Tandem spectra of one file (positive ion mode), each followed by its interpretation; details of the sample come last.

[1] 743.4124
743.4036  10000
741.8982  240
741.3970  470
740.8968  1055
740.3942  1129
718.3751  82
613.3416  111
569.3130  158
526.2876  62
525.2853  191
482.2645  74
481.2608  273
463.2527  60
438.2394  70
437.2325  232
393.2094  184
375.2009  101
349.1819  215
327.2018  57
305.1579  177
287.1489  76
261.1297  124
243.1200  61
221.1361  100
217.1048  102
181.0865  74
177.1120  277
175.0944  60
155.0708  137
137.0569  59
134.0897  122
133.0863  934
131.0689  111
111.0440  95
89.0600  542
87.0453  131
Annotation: Small ions: 155.0708 C8H11O3+, 133.0863 C6H13O3+, 111.0440 C6H7O2+, 89.0600 C4H9O2+. Commonly read as 133.0863 (polyethylene glycol unit), 89.0600 (polyethylene glycol unit), though other structures fit. RT = 4.5 min

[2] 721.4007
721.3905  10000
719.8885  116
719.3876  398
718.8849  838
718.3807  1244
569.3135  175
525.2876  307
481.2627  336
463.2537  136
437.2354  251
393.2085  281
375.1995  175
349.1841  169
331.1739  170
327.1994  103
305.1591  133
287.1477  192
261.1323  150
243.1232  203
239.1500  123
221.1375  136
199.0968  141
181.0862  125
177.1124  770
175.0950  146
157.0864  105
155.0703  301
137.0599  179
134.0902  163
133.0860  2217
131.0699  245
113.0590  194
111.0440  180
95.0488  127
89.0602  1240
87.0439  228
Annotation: Small ions: 155.0703 C8H11O3+, 133.0860 C6H13O3+, 111.0440 C6H7O2+, 89.0602 C4H9O2+, 87.0439 C4H7O2+. Commonly read as 133.0860 (polyethylene glycol unit), 89.0602 (polyethylene glycol unit), though other structures fit. RT = 4.5 min

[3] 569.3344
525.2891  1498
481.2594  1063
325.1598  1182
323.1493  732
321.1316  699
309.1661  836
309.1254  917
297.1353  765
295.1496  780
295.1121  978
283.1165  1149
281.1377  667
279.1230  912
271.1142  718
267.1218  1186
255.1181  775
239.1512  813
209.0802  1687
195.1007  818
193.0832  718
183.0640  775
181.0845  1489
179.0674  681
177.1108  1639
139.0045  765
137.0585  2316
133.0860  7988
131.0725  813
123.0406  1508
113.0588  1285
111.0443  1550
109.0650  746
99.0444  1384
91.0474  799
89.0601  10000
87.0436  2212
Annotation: Small ions: 133.0860 C6H13O3+, 111.0443 C6H7O2+, 109.0650 C7H9O+, 99.0444 C5H7O2+, 89.0601 C4H9O2+. Commonly read as 133.0860 (polyethylene glycol unit), 89.0601 (polyethylene glycol unit), though other structures fit. RT = 4.7 min

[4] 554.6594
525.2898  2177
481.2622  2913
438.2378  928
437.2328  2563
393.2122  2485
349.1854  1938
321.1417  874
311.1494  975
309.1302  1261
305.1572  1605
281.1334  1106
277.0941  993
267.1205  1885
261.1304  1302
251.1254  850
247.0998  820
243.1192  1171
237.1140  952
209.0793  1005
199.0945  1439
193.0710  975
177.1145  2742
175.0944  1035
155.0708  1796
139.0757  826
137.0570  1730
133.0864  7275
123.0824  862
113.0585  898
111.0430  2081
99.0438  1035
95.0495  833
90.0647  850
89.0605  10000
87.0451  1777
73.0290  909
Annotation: Small ions: 155.0708 C8H11O3+, 139.0757 C8H11O2+, 133.0864 C6H13O3+, 99.0438 C5H7O2+, 95.0495 C6H7O+, 73.0290 C3H5O2+. Commonly read as 133.0864 (polyethylene glycol unit), though other structures fit. RT = 4.7 min

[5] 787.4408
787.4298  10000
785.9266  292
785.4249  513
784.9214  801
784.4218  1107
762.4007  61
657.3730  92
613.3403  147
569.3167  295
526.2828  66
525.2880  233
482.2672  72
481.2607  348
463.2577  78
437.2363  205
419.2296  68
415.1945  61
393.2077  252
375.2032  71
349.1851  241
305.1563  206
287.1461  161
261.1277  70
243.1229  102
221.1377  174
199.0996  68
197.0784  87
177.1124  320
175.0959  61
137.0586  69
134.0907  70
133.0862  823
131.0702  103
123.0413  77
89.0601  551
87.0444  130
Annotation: Small ions: 133.0862 C6H13O3+, 131.0702 C6H11O3+, 89.0601 C4H9O2+, 87.0444 C4H7O2+. Commonly read as 133.0862 (polyethylene glycol unit), 89.0601 (polyethylene glycol unit), though other structures fit. RT = 4.6 min

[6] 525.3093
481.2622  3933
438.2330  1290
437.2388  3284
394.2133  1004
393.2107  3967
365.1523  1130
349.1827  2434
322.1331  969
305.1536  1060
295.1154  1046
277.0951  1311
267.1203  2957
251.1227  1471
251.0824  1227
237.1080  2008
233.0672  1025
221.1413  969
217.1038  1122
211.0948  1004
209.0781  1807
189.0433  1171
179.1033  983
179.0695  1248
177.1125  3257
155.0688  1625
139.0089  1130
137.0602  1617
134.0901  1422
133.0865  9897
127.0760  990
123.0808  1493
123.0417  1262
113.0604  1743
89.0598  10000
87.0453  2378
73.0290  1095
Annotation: Small ions: 133.0865 C6H13O3+, 127.0760 C7H11O2+, 113.0604 C6H9O2+, 89.0598 C4H9O2+, 73.0290 C3H5O2+. Commonly read as 133.0865 (polyethylene glycol unit), 89.0598 (polyethylene glycol unit), though other structures fit. RT = 4.6 min

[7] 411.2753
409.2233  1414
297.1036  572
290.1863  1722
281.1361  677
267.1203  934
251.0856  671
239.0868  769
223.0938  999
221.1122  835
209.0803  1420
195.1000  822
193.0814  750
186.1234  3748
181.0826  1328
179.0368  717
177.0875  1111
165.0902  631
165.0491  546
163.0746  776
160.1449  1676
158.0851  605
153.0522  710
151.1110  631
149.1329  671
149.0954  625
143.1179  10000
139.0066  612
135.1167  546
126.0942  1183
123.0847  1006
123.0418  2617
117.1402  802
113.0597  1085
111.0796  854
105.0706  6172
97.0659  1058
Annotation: C24H35N4O2+; most likely C24H34N4O2 as [M+H]+. No structure assigned. This scan alone may not settle the call. Confidence 0.71. RT = 5.8 min.
Candidates for C24H34N4O2 [M+H]+, with the chance of each: 28% CC(NC(=O)NCCCCCCNC(=O)NC(C)c1ccccc1)c1ccccc1; 8% Cc1ccc(CNC(=O)NCCCCCCNC(=O)NCc2ccc(C)cc2)cc1; 64% other

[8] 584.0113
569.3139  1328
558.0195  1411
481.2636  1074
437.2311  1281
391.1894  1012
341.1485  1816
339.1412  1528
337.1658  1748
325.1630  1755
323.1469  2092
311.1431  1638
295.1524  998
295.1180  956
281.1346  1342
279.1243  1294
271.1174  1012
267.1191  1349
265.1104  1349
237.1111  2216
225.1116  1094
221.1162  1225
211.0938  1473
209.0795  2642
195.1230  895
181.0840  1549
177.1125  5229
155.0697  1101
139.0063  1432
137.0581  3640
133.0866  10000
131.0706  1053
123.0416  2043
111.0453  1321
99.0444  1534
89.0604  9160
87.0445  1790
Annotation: Small ions: 133.0866 C6H13O3+, 131.0706 C6H11O3+, 99.0444 C5H7O2+, 89.0604 C4H9O2+, 87.0445 C4H7O2+. Commonly read as 133.0866 (polyethylene glycol unit), 89.0604 (polyethylene glycol unit), though other structures fit. RT = 4.8 min

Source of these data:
Species named by the depositors: Homo sapiens
Instrument: maXis
Study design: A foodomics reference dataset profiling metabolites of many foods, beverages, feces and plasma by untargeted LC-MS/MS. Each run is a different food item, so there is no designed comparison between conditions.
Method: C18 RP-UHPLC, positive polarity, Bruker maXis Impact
Extract: ethanol
Study: CIAO C18-LC-MS/MS Positive Polarity
Tags: fecal, plasma, food
Repository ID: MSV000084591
